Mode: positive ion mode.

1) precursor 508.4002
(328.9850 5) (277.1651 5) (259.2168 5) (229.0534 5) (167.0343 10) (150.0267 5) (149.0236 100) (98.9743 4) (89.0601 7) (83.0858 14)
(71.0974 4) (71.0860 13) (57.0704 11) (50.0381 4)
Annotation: Best ion formula, uncertain: C30H54NO5+. Estimated probability 0.78. Eluted at 421 s.
Annotated peaks: 57.0704 C4H9+ | 71.0860 C5H11+ | 83.0858 C6H11+ | 149.0236 C8H5O3+ | 167.0343 C8H7O4+

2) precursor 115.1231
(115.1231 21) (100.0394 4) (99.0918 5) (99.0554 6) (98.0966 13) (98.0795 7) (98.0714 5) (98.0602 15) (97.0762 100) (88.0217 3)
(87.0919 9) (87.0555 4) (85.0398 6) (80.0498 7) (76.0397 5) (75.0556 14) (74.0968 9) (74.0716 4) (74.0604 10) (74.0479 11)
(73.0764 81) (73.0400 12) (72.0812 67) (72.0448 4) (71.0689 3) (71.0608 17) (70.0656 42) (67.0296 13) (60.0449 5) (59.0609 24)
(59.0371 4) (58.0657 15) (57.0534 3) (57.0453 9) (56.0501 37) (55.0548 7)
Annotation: Likely formula C6H14N2 ([M+H]+, ion C6H15N2+). Estimated probability 0.95. Eluted at 450 s.
Annotated peaks: 55.0548 C4H7+ (C2H8N2 lost) | 56.0501 C3H6N+ (C3H9N lost) | 57.0453 C2H5N2+ (C4H10 lost) | 58.0657 C3H8N+ (C3H7N lost) | 59.0609 C2H7N2+ (C4H8 lost) | 70.0656 C4H8N+ (C2H7N lost) | 71.0608 C3H7N2+ (C3H8 lost) | 72.0812 C4H10N+ (C2H5N lost) | 73.0764 C3H9N2+ (C3H6 lost) | 74.0968 C4H12N+ (C2H3N lost) | 87.0919 C4H11N2+ (C2H4 lost) | 98.0966 C6H12N+ (NH3 lost) | 99.0918 C5H11N2+ (CH4 lost) | 115.1231 C6H15N2+ (precursor)

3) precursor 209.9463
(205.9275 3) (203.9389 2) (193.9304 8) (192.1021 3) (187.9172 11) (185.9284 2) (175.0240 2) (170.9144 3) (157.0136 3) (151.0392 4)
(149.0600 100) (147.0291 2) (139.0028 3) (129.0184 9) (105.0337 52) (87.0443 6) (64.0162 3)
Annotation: No confident match or formula. Eluted at 40 s.

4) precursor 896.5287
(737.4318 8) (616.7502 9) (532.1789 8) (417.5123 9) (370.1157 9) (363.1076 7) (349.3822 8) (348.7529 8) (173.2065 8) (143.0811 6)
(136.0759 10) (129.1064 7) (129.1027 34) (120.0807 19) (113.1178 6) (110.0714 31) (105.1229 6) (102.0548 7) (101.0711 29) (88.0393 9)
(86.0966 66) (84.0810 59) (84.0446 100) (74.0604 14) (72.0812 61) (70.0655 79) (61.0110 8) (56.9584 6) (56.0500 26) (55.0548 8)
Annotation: Low-mass fragments fit 136.0759 C8H10NO+, 129.1027 C6H13N2O+, 120.0807 C8H10N+, 110.0714 C5H8N3+, 102.0548 C4H8NO2+, 101.0711 C4H9N2O+, 88.0393 C3H6NO2+, 86.0966 C5H12N+, 84.0810 C5H10N+, 84.0446 C4H6NO+, 74.0604 C3H8NO+, 72.0812 C4H10N+, 70.0655 C4H8N+, 56.0500 C3H6N+, 55.0548 C4H7+. Eluted at 257 s.

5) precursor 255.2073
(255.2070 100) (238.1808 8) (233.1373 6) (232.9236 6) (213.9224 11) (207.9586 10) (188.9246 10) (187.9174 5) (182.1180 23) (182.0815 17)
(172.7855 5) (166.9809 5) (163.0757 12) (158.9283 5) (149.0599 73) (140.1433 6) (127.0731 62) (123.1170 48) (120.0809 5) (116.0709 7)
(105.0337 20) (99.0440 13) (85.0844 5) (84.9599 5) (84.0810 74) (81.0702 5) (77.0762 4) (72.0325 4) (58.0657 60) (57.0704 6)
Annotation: Best ion formula, uncertain: C14H27N2O2+. Estimated probability 0.55. Eluted at 32 s.
Annotated peaks: 57.0704 C4H9+ (C10H18N2O2 lost) | 58.0657 C3H8N+ (C11H19NO2 lost) | 81.0702 C6H9+ (C8H18N2O2 lost) | 84.0810 C5H10N+ (C9H17NO2 lost) | 99.0440 C5H7O2+ (C9H20N2 lost) | 105.0337 C7H5O+ (C7H22N2O lost) | 116.0709 C5H10NO2+ (C9H17N lost) | 120.0809 C8H10N+ (C6H17NO2 lost) | 123.1170 C9H15+ (C5H12N2O2 lost) | 140.1433 C9H18N+ (C5H9NO2 lost) | 182.1180 C10H16NO2+ (C4H11N lost) | 238.1808 C14H24NO2+ (NH3 lost) | 255.2070 C14H27N2O2+ (precursor)

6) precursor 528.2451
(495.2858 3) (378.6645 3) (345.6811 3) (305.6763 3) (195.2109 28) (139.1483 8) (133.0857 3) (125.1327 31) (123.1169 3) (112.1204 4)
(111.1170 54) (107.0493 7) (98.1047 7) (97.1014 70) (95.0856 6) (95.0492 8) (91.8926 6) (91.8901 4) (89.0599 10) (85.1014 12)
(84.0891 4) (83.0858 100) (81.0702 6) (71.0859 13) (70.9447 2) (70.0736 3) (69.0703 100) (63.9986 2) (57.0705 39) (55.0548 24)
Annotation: Best ion formula, uncertain: C26H42NO6S2+. Estimated probability 0.51. Eluted at 395 s.
Annotated peaks: 55.0548 C4H7+ | 57.0705 C4H9+ | 69.0703 C5H9+ | 71.0859 C5H11+ | 81.0702 C6H9+ | 83.0858 C6H11+ | 85.1014 C6H13+ | 95.0492 C6H7O+ | 95.0856 C7H11+ | 97.1014 C7H13+ | 107.0493 C7H7O+ | 111.1170 C8H15+ | 125.1327 C9H17+ | 139.1483 C10H19+ | 195.2109 C14H27+

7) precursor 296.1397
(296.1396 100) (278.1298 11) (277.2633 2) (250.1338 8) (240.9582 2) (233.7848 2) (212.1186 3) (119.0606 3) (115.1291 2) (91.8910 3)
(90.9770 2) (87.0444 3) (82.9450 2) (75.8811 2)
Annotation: Likely formula C17H17N3O2 ([M+H]+, ion C17H18N3O2+). Estimated probability 0.87. Eluted at 133 s.
Annotated peaks: 87.0444 C4H7O2+ | 119.0606 C7H7N2+ (C10H11NO2 lost) | 212.1186 C13H14N3+ (C4H4O2 lost) | 250.1338 C16H16N3+ (CH2O2 lost) | 278.1298 C17H16N3O+ (H2O lost) | 296.1396 C17H18N3O2+ (precursor)

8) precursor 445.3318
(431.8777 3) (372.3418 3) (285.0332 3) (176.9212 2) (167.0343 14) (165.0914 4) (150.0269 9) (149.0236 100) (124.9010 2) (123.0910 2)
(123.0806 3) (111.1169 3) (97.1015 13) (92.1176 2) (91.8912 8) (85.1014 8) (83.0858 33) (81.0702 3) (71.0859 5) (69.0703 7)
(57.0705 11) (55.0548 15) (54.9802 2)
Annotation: Likely formula C28H44O4 ([M+H]+, ion C28H45O4+). Estimated probability 0.83. Eluted at 429 s.
Annotated peaks: 55.0548 C4H7+ | 57.0705 C4H9+ | 69.0703 C5H9+ | 71.0859 C5H11+ | 83.0858 C6H11+ | 85.1014 C6H13+ | 97.1015 C7H13+ | 149.0236 C8H5O3+ | 165.0914 C10H13O2+ | 167.0343 C8H7O4+

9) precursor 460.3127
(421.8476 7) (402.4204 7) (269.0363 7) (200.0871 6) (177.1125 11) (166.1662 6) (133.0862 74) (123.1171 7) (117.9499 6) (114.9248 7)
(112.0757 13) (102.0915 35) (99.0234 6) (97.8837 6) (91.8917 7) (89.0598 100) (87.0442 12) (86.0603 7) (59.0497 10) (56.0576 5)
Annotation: Best ion formula, uncertain: C20H46NO10+. Class: Organooxygen compounds. Estimated probability 0.76. Eluted at 160 s.
Annotated peaks: 59.0497 C3H7O+ | 87.0442 C4H7O2+ | 89.0598 C4H9O2+ | 123.1171 C9H15+ | 133.0862 C6H13O3+ | 177.1125 C8H17O4+

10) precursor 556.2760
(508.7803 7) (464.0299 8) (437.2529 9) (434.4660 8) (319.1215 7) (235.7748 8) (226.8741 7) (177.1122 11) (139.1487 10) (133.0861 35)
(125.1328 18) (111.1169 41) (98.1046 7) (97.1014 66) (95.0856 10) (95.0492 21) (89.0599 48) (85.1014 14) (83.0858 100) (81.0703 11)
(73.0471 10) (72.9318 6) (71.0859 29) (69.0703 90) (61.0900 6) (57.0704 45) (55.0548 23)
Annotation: Candidate ion formulas, none certain: C27H42NO11+ (91% of fragment height). If right, neutral C27H38O11, [M+NH4]+. Under C27H42NO11+: fragment formulas: 437.2529 C24H37O7+, 177.1122 C8H17O4+, 139.1487 C10H19+, 133.0861 C6H13O3+, 125.1328 C9H17+, 111.1169 C8H15+, 97.1014 C7H13+, 95.0856 C7H11+, 95.0492 C6H7O+, 89.0599 C4H9O2+, 85.1014 C6H13+, 83.0858 C6H11+, 81.0703 C6H9+, 71.0859 C5H11+, 69.0703 C5H9+, 57.0704 C4H9+, 55.0548 C4H7+. Eluted at 413 s.

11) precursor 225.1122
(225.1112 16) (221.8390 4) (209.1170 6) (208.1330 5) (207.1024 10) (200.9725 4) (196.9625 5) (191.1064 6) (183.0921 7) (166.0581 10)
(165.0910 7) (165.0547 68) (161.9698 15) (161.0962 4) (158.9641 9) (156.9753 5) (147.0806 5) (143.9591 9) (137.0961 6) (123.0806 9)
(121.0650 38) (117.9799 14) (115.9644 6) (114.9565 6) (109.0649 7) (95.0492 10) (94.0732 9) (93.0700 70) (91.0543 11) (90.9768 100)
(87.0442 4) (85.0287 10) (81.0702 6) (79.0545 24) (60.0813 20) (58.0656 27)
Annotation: Likely formula C12H16O4 ([M+H]+, ion C12H17O4+). Estimated probability 0.91. Eluted at 157 s.
Annotated peaks: 79.0545 C6H7+ (C6H10O4 lost) | 81.0702 C6H9+ (C6H8O4 lost) | 85.0287 C4H5O2+ (C8H12O2 lost) | 87.0442 C4H7O2+ (C8H10O2 lost) | 91.0543 C7H7+ (C5H10O4 lost) | 93.0700 C7H9+ (C5H8O4 lost) | 95.0492 C6H7O+ (C6H10O3 lost) | 109.0649 C7H9O+ (C5H8O3 lost) | 121.0650 C8H9O+ (C4H8O3 lost) | 123.0806 C8H11O+ (C4H6O3 lost) | 137.0961 C9H13O+ (C3H4O3 lost) | 147.0806 C10H11O+ (C2H6O3 lost) | 161.0962 C11H13O+ (CH2O2 + H2O lost) | 165.0547 C9H9O3+ (C3H8O lost) | 165.0910 C10H13O2+ (C2H4O2 lost) | 207.1024 C12H15O3+ (H2O lost) | 225.1112 C12H17O4+ (precursor)

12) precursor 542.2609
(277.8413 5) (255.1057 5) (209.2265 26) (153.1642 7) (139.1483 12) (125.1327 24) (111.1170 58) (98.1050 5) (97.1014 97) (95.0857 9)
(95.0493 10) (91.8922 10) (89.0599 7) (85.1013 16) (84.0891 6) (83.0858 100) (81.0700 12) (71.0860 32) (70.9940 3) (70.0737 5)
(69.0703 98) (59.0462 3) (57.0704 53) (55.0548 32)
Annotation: Candidate ion formulas, none certain: C26H40NO11+ (90% of fragment height). If right, neutral C26H36O11, [M+NH4]+. Under C26H40NO11+: peaks explained: 209.2265 C15H29+, 153.1642 C11H21+, 139.1483 C10H19+, 125.1327 C9H17+, 111.1170 C8H15+, 97.1014 C7H13+, 95.0857 C7H11+, 95.0493 C6H7O+, 89.0599 C4H9O2+, 85.1013 C6H13+, 83.0858 C6H11+, 81.0700 C6H9+, 71.0860 C5H11+, 69.0703 C5H9+, 57.0704 C4H9+, 55.0548 C4H7+. Eluted at 405 s.

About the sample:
Organism: Mus musculus
Instrument: Q Exactive
Sample: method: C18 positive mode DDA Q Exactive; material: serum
Study: Maternal Infant Mouse Antibiotics
